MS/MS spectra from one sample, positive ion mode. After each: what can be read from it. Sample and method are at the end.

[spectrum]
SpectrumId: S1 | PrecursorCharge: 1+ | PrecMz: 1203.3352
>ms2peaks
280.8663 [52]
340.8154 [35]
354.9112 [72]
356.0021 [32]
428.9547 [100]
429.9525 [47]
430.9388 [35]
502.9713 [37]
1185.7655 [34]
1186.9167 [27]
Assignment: Reads as siloxane background ion. This scan alone may not settle the call. Confidence 0.93. Retention time: 25.7 min.

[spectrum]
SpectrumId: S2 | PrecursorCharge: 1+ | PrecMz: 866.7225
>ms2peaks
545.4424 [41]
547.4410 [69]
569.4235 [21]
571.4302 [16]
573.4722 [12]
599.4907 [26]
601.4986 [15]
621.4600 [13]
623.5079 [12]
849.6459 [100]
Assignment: Tentative composition C55H96NO6+. Retention time: 26.0 min.

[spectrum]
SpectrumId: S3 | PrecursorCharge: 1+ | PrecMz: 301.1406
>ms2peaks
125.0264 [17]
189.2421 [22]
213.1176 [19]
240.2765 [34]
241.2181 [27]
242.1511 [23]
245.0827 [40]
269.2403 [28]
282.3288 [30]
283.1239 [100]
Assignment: Tentative composition C16H22NaO4+. This scan alone may not settle the call. Some main peaks are unassigned, so the spectrum may be mixed. Retention time: 26.1 min.

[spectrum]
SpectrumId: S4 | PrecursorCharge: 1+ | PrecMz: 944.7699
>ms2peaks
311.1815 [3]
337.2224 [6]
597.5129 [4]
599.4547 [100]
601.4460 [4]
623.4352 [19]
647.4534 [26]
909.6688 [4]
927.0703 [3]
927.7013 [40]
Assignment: Tentative composition C61H102NO6+. This scan alone may not settle the call. Confidence 0.89. Retention time: 26.3 min.

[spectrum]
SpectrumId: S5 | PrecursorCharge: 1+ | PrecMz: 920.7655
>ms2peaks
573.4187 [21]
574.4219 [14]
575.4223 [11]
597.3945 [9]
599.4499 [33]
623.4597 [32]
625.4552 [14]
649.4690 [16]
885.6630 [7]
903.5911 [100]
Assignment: Ion formula C59H102NO6+; adduct and structure open. This scan alone may not settle the call. Retention time: 26.4 min.

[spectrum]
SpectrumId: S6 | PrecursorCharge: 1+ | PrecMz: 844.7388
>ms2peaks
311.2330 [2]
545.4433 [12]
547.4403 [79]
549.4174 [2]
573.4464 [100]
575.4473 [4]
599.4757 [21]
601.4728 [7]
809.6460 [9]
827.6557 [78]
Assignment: Tentative composition C53H98NO6+. Retention time: 26.5 min.

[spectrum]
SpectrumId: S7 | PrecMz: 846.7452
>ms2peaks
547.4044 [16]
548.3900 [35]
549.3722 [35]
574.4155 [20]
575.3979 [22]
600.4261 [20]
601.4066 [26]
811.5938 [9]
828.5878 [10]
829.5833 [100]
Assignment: Tentative composition C53H98NO6+. What was isolated is the M+2 isotope of that ion. Retention time: 26.6 min.

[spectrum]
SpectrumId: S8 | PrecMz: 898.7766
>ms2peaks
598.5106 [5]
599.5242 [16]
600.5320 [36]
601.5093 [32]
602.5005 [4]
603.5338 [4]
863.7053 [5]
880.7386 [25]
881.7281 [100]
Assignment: Tentative composition C57H102NO6+. What was isolated is the M+2 isotope of that ion. Confidence 0.81. Retention time: 26.7 min.

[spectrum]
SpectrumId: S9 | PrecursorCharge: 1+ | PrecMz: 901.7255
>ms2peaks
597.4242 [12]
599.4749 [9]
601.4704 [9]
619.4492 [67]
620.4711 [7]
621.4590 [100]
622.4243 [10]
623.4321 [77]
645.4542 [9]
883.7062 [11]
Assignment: Tentative composition C57H98NaO6+. This scan alone may not settle the call. Retention time: 26.8 min.

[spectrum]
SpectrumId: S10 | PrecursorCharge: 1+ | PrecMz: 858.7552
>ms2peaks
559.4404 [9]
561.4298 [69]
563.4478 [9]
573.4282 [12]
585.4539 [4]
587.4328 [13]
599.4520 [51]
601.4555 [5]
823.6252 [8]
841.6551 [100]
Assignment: Ion formula C54H100NO6+; adduct and structure open. This scan alone may not settle the call. Some main peaks are unassigned, so the spectrum may be mixed. Retention time: 26.9 min.

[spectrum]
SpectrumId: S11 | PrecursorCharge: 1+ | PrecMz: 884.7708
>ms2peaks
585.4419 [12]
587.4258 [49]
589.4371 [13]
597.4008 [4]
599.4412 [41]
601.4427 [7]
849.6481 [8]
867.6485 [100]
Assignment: Tentative composition C56H102NO6+. Some main peaks are unassigned, so the spectrum may be mixed. Retention time: 26.9 min.

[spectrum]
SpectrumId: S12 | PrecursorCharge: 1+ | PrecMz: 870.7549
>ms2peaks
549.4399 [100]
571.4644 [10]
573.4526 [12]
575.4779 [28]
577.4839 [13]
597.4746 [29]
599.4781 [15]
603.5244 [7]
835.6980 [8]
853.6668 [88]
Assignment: Fragments: 577.4839 C36H65O5+, 573.4526 C36H61O5+. Tentative composition C55H100NO6+. Likely class: Glycerolipids. Confidence 0.80. Retention time: 26.9 min.

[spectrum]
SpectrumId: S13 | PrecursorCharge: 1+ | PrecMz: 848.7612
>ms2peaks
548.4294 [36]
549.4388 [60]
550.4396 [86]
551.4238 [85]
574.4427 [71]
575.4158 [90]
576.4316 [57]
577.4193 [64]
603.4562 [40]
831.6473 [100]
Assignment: Tentative composition C53H100NO6+. What was isolated is the M+2 isotope of that ion. Retention time: 27.0 min.

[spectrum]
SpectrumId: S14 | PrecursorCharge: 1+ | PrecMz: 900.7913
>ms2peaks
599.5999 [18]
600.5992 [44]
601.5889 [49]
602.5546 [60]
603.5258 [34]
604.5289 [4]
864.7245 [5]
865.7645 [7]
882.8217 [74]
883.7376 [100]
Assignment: Tentative composition C57H104NO6+. What was isolated is the M+2 isotope of that ion. Retention time: 27.1 min.

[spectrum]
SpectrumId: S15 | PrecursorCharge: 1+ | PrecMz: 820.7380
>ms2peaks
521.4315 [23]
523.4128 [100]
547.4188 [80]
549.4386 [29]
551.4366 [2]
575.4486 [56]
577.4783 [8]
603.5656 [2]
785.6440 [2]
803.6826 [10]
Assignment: Tentative composition C51H98NO6+. This scan alone may not settle the call. Some main peaks are unassigned, so the spectrum may be mixed. Retention time: 27.1 min.

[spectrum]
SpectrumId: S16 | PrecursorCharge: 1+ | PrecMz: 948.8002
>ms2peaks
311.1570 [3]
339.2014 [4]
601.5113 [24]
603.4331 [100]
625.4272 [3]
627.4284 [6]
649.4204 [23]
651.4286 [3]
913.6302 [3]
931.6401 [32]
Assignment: Tentative composition C61H106NO6+. This scan alone may not settle the call. Some main peaks are unassigned, so the spectrum may be mixed. Retention time: 27.2 min.

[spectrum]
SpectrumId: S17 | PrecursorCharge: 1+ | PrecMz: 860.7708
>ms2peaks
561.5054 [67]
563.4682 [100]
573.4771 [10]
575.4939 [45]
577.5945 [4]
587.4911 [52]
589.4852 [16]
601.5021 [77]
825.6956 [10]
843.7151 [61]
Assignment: Main product ions: 589.4852 C37H65O5+, 563.4682 C35H63O5+. Tentative composition C54H102NO6+. Retention time: 27.3 min.

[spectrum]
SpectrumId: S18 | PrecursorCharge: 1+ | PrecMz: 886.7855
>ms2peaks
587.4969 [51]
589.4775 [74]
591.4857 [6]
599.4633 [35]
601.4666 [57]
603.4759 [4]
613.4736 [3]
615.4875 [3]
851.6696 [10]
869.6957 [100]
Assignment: Tentative composition C56H104NO6+. Some main peaks are unassigned, so the spectrum may be mixed. Retention time: 27.3 min.

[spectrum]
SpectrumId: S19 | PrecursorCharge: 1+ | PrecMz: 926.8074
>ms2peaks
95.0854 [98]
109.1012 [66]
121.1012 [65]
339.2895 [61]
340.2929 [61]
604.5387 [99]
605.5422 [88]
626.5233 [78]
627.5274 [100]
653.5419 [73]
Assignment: Ion formula C59H106NO6+; adduct and structure open. Likely class: Glycerolipids. What was isolated is the M+2 isotope of that ion. Confidence 0.97. Retention time: 27.4 min.

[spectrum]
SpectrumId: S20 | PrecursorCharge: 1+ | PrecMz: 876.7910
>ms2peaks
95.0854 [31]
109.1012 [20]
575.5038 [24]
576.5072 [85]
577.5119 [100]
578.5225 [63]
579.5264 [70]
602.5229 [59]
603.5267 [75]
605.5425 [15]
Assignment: Tentative composition C55H104NO6+. What was isolated is the M+2 isotope of that ion. Retention time: 27.5 min.

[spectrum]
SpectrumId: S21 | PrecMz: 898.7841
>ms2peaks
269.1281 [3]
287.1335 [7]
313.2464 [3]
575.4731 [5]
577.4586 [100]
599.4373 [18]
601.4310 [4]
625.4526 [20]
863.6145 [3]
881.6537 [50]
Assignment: Tentative composition C57H104NO6+. Some main peaks are unassigned, so the spectrum may be mixed. Retention time: 27.5 min.

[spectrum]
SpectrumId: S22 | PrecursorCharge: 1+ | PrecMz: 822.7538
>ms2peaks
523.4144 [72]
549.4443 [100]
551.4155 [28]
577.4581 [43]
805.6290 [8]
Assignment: Tentative composition C51H100NO6+. Some main peaks are unassigned, so the spectrum may be mixed. Retention time: 27.5 min.

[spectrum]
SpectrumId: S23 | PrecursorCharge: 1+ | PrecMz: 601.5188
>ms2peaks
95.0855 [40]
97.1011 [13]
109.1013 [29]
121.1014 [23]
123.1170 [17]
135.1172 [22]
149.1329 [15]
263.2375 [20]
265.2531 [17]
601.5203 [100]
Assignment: Main product ions: 135.1172 C10H15+, 121.1014 C9H13+, 109.1013 C8H13+, 95.0855 C7H11+. Tentative composition C39H69O4+. Confidence 0.85. Retention time: 27.5 min.

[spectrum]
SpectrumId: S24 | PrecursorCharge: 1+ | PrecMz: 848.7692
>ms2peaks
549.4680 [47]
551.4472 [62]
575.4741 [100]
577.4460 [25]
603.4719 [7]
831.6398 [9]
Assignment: Tentative composition C53H102NO6+. This scan alone may not settle the call. Some main peaks are unassigned, so the spectrum may be mixed. Retention time: 27.6 min.

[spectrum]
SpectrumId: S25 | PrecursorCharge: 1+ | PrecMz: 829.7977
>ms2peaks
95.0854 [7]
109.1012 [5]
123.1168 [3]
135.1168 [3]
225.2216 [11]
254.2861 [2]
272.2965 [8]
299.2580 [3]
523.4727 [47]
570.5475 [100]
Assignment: Small ions: 109.1012 C8H13+, 95.0854 C7H11+. No confident formula. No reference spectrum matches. Retention time: 27.6 min.

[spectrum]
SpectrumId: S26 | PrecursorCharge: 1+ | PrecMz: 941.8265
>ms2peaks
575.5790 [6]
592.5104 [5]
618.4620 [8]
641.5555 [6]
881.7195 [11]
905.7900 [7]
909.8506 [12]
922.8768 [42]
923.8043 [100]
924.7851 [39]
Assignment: Ion formula C59H109N2O6+; adduct and structure open. This ion alone may not settle the call. Retention time: 27.6 min.

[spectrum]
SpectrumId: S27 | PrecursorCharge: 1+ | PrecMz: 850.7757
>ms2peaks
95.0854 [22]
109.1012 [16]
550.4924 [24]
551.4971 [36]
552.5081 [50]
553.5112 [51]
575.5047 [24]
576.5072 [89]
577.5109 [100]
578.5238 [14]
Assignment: Ion formula C53H102NO6+; adduct and structure open. What was isolated is the M+2 isotope of that ion. Retention time: 27.6 min.

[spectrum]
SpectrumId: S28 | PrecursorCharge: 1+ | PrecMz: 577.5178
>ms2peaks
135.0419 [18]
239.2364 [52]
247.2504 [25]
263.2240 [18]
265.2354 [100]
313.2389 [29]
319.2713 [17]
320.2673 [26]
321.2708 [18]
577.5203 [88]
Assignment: Ion formula C37H69O4+; adduct and structure open. This scan alone may not settle the call. Some main peaks are unassigned, so the spectrum may be mixed. Retention time: 27.6 min.

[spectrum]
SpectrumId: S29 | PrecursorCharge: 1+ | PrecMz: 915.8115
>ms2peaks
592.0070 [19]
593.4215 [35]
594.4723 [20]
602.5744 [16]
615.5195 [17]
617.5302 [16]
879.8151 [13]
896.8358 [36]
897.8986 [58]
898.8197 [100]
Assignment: Tentative composition C57H107N2O6+. This ion alone may not settle the call. Some main peaks are unassigned, so the spectrum may be mixed. Retention time: 27.6 min.

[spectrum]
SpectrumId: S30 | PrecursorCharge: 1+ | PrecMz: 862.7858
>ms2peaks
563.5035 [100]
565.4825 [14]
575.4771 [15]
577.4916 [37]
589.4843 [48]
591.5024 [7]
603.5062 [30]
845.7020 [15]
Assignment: Assigned ions: 565.4825 C35H65O5+, 563.5035 C36H67O4+. Ion C54H104NO6+, likely [M+NH4]+ of C54H100O6; structure open. Some main peaks are unassigned, so the spectrum may be mixed. Retention time: 27.7 min.

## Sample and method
Source: Homo sapiens
Mass spectrometer: LTQ Velos ETD
Material: blood plasma
Method: LC-MS/MS lipidomics positive mode
Clinical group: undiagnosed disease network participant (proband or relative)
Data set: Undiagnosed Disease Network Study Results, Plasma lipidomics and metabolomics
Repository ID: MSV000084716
